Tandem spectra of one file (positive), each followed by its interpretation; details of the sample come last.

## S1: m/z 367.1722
strong (>30%): 121.062 [C6H10NaO+] 123.042 [C5H8NaO2+] 137.057 [C6H10NaO2+] 237.109 [C11H18NaO4+] 367.174 [precursor]
medium (5-30%): 107.049 [C7H7O+] 123.080 [C8H11O+] 131.085 [C10H11+] 179.067 [C8H12NaO3+] 193.083 [C9H14NaO3+] 195.100 [C9H16NaO3+] 209.129 235.131 [C12H20NaO3+] 293.137 [C14H22NaO5+ loss of C3H6O2]
What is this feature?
Likely formula C17H28O7 ([M+Na]+, ion C17H28NaO7+). tR 215 s.

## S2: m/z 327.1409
strong (>30%): 121.063 [C6H10NaO+] 123.042 [C5H8NaO2+] 137.057 [C6H10NaO2+] 197.078 [C8H14NaO4+]
medium (5-30%): 87.044 [C4H7O2+] 93.070 [C7H9+] 95.085 [C7H11+] 113.060 [C6H9O2+] 121.101 [C9H13+] 123.080 [C8H11O+] 125.021 [C4H6NaO3+] 139.073 [C6H12NaO2+] 164.080 253.104 [C11H18NaO5+ loss of C3H6O2]
Identity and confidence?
Likely formula C14H24O7 ([M+Na]+, ion C14H24NaO7+). tR 217 s.

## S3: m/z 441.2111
strong (>30%): 123.042 [C5H8NaO2+] 193.083 [C9H14NaO3+] 237.110 [C11H18NaO4+] 251.126 [C12H20NaO4+]
medium (5-30%): 97.065 [C6H9O+] 121.063 [C6H10NaO+] 137.058 [C6H10NaO2+] 179.068 [C8H12NaO3+] 181.084 [C8H14NaO3+] 197.078 [C8H14NaO4+] 209.079 [C9H14NaO4+] 235.131 [C12H20NaO3+] 311.147 [C14H24NaO6+] 423.217
What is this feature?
Likely formula C20H34O9 ([M+Na]+, ion C20H34NaO9+). tR 225 s.

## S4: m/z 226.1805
strong (>30%): 100.112 [C6H14N+] 127.075 [C7H11O2+ loss of C6H13N]
medium (5-30%): 81.070 [C6H9+] 84.960 85.029 [C4H5O2+] 120.052 150.136 162.007 226.180 [precursor]
weak (<5%): 83.086 99.080 109.065 [C7H9O+] 119.049 [C8H7O+] 143.997
Annotation?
[M+H]+ of C13H23NO2; best candidate, uncertain: N-cyclohexyl-6-oxoheptanamide, CC(=O)CCCCC(=O)NC1CCCCC1. tR 219 s.
Candidates for C13H23NO2 [M+H]+, with the chance of each: N-cyclohexyl-6-oxoheptanamide, CC(=O)CCCCC(=O)NC1CCCCC1 0.56; not listed 0.44

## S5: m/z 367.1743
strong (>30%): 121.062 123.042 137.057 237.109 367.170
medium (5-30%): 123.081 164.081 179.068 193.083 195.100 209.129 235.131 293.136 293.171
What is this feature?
No formula scored well. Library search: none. tR 216 s.

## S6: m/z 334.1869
strong (>30%): 97.065 [C6H9O+] 101.060 [C5H9O2+] 109.065 [C7H9O+] 113.060 [C6H9O2+] 286.237
medium (5-30%): 79.054 [C6H7+] 81.070 [C6H9+] 93.070 [C7H9+] 95.086 [C7H11+] 99.044 [C5H7O2+] 111.080 [C7H11O+] 115.075 [C6H11O2+] 123.081 [C8H11O+] 131.070 [C6H11O3+]
What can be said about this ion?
Likely formula C15H24O7 ([M+NH4]+, ion C15H28NO7+). A better scan would help confirm this. tR 215 s.

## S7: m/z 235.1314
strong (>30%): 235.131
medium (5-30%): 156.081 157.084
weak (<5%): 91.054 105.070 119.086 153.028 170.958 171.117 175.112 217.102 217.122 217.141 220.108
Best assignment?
Neutral losses: C6H6 to 157.084. By mass alone: 156.081 C11H10N+. No formula scored well. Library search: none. tR 209 s.

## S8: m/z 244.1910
strong (>30%): 226.180 [C13H24NO2+ loss of H2O]
medium (5-30%): 198.185 [C12H24NO+ loss of CH2O2]
weak (<5%): 114.091 135.117 244.187
Which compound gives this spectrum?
[M+H]+ of C13H25NO3; best candidate, uncertain: 5-(dibutylamino)-5-oxopentanoic acid, CCCCN(CCCC)C(=O)CCCC(=O)O. Class: Fatty Acyls. tR 216 s.
Candidates for C13H25NO3 [M+H]+, with the chance of each: 5-(dibutylamino)-5-oxopentanoic acid, CCCCN(CCCC)C(=O)CCCC(=O)O 0.51; 5-[bis(2-methylpropyl)amino]-5-oxopentanoic acid, CC(C)CN(CC(C)C)C(=O)CCCC(=O)O 0.05; not listed 0.44

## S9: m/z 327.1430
strong (>30%): 95.086 [C7H11+] 123.042 [C5H8NaO2+] 137.057 [C6H10NaO2+] 197.079 [C8H14NaO4+]
medium (5-30%): 95.049 [C6H7O+] 97.065 [C6H9O+] 121.062 [C6H10NaO+] 123.080 [C8H11O+] 125.021 [C4H6NaO3+] 139.073 [C6H12NaO2+] 179.067 [C8H12NaO3+] 237.109 [C11H18NaO4+ loss of C3H6O3] 253.105 [C11H18NaO5+ loss of C3H6O2] 310.201
Best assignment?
Likely formula C14H24O7 ([M+Na]+, ion C14H24NaO7+). tR 211 s.

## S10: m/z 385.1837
strong (>30%): 123.042 [C5H8NaO2+] 137.057 [C6H10NaO2+] 197.079 [C8H14NaO4+] 237.109 [C11H18NaO4+]
medium (5-30%): 93.070 [C7H9+] 97.065 [C6H9O+] 123.080 [C8H11O+] 179.068 [C8H12NaO3+] 181.085 [C8H14NaO3+] 193.083 [C9H14NaO3+] 195.099 [C9H16NaO3+] 311.146 [C14H24NaO6+ loss of C3H6O2] 317.137 349.119
What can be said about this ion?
Tentative composition C17H30NaO8+. tR 210 s.

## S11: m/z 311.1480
strong (>30%): 123.042 [C5H8NaO2+] 181.084 [C8H14NaO3+] 237.110 [C11H18NaO4+ loss of C3H6O2] 311.148 [precursor]
medium (5-30%): 81.070 [C6H9+] 117.070 [C9H9+] 121.101 [C9H13+] 123.080 [C8H11O+] 133.101 [C10H13+] 137.057 [C6H10NaO2+] 179.068 [C8H12NaO3+] 193.084 [C9H14NaO3+] 229.105 [C9H18NaO5+ loss of C5H6O] 251.126 [C12H20NaO4+ loss of C2H4O2]
Best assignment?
Likely formula C14H24O6 ([M+Na]+, ion C14H24NaO6+). A better scan would help confirm this. tR 233 s.

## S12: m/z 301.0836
strong (>30%): 169.026 [C9H6NaO2+] 284.186 301.084 [precursor]
medium (5-30%): 88.039 100.112 197.154 209.154 210.113 256.227
weak (<5%): 123.081 141.091 179.143 238.217 266.175
Which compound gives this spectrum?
Likely formula C18H14O3 ([M+Na]+, ion C18H14NaO3+). This ion alone may not settle the call. tR 230 s.

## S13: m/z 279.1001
strong (>30%): 261.091 [C18H13O2+ loss of H2O]
medium (5-30%): 215.086 [C17H11+ loss of CH2O2 + H2O] 233.096 [C17H13O+ loss of CH2O2] 243.080 [C18H11O+ loss of 2 H2O]
weak (<5%): 91.054 115.054 131.086 133.065 147.044 205.102 [C16H13+ loss of C2H2O3] 219.080 244.088
What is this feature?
Likely formula C18H14O3 ([M+H]+, ion C18H15O3+). tR 228 s.

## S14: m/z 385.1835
strong (>30%): 123.042 [C5H8NaO2+] 123.080 [C8H11O+] 137.058 [C6H10NaO2+] 197.079 [C8H14NaO4+] 237.110 [C11H18NaO4+] 255.120 [C11H20NaO5+]
medium (5-30%): 95.086 [C7H11+] 97.065 [C6H9O+] 125.021 [C4H6NaO3+] 177.089 [C9H14NaO2+] 181.084 [C8H14NaO3+] 193.084 [C9H14NaO3+] 279.023 311.147 [C14H24NaO6+ loss of C3H6O2]
What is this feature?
Tentative composition C17H30NaO8+. tR 225 s.

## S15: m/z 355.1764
strong (>30%): 355.178 [precursor]
medium (5-30%): 79.055 [C6H7+] 81.070 [C6H9+] 85.065 [C5H9O+] 93.070 [C7H9+] 97.065 [C6H9O+] 107.086 [C8H11+] 123.044 [C7H7O2+] 135.117 [C10H15+] 153.128 [C10H17O+] 233.111 235.130 249.107 295.152
Annotation?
Tentative composition C18H27O7+. tR 225 s.

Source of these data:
Organism: Marinobacter
MS platform: Q Exactive
Preparation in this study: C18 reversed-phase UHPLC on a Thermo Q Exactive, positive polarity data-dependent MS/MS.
Study: Bacterial inhibitory zone exp 20190118
